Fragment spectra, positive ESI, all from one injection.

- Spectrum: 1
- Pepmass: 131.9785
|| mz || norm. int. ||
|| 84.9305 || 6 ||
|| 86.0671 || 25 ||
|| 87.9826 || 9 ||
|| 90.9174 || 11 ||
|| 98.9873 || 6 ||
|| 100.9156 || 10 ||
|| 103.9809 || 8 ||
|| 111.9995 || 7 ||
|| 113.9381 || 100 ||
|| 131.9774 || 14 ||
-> Likely inorganic or metal-containing ion. It comes off at 0.7 min.

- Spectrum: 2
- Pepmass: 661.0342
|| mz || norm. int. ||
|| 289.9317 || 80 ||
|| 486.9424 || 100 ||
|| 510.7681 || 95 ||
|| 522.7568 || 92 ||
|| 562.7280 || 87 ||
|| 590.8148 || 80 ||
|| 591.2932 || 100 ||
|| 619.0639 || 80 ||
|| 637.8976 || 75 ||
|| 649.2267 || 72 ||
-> Likely inorganic or metal-containing ion. It comes off at 1.3 min.

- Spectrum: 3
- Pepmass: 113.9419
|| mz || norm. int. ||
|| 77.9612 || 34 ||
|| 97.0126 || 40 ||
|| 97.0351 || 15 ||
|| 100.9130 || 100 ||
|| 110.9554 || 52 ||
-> Likely inorganic or metal-containing ion. It comes off at 1.6 min.

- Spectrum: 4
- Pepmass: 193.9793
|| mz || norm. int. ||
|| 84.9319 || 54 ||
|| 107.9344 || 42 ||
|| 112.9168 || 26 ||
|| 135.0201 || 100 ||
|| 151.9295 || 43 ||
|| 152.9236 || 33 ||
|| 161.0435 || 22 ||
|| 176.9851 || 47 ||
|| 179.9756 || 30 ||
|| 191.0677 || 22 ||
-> Likely inorganic or metal-containing ion. It comes off at 1.9 min.

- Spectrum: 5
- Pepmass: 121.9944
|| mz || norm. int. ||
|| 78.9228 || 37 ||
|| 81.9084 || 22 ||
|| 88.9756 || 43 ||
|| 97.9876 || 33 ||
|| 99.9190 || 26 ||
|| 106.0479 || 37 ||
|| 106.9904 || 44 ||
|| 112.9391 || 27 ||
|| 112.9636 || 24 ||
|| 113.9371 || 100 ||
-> Likely inorganic or metal-containing ion. It comes off at 2.9 min.

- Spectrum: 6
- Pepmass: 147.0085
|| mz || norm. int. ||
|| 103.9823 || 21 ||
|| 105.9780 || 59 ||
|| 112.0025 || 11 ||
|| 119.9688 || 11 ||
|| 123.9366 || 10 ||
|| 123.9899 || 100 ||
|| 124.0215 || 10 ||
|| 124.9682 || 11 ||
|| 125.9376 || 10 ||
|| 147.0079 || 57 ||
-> Likely inorganic or metal-containing ion. It comes off at 3.0 min.

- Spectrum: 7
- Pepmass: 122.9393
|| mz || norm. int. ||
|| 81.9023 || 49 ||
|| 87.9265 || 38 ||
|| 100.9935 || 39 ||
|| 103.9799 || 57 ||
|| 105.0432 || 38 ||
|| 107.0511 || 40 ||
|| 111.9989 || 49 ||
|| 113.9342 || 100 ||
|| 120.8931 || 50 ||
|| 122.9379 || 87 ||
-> Likely inorganic or metal-containing ion. It comes off at 3.1 min.

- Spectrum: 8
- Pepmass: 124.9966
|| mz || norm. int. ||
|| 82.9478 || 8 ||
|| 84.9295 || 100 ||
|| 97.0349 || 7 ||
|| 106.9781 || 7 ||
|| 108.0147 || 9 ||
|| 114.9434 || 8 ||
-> Likely inorganic or metal-containing ion. It comes off at 3.2 min.

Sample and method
MS platform: maXis
Study design: Evaluation of a fecal sampling kit by LC-MS, comparing swab storage solutions of 95% versus 100% ethanol. Kit components (swabs, solutions) and solvents were run as blanks alongside human fecal swab samples.
Run type: blank
Dataset: 20200205 FecalKit LCMS Evaluation
